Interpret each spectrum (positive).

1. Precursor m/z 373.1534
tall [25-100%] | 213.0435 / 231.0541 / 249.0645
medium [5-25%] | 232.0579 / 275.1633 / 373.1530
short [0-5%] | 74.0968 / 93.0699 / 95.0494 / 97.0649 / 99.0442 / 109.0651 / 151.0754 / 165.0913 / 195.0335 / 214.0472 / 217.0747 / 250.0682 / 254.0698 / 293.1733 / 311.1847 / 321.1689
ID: Likely metal adduct ion. Estimated probability 0.73. Retention time: 123 s.

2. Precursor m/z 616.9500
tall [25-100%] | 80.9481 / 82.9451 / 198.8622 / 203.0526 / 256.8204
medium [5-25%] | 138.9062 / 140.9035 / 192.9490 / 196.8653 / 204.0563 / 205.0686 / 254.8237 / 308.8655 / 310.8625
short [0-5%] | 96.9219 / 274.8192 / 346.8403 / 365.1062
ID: Likely inorganic or metal-containing ion. Estimated probability 0.80. Retention time: 18 s.

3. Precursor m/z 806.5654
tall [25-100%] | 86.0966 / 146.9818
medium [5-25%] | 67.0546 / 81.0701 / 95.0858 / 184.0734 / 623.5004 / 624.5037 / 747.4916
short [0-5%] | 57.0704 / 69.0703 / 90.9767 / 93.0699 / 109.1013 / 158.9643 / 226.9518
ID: Fragment formulas: 747.4916 C41H73NaO8P+, 146.9818 C2H5NaO4P+, 95.0858 C7H11+, 86.0966 C5H12N+, 81.0701 C6H9+, 67.0546 C5H7+. Ion C44H82NNaO8P+, likely [M+Na]+ of C44H82NO8P; structure open. Estimated probability 0.82. Retention time: 463 s.

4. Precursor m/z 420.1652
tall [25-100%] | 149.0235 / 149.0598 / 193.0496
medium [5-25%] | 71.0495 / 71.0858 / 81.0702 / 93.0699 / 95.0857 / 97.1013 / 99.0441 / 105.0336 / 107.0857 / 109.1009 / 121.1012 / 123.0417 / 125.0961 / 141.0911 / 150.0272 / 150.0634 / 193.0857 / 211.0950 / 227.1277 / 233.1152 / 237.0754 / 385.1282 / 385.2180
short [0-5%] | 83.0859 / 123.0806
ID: Peaks explained: 149.0598 C9H9O2+, 149.0235 C8H5O3+. Best ion formula, uncertain: C21H26NO8+. Estimated probability 0.60. Retention time: 198 s.

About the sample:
Species: Homo sapiens
Instrument: Q Exactive
Method: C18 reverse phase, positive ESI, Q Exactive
Extract: ethanol-water (9:1)
Material: oral cavity swab
Time: day 5
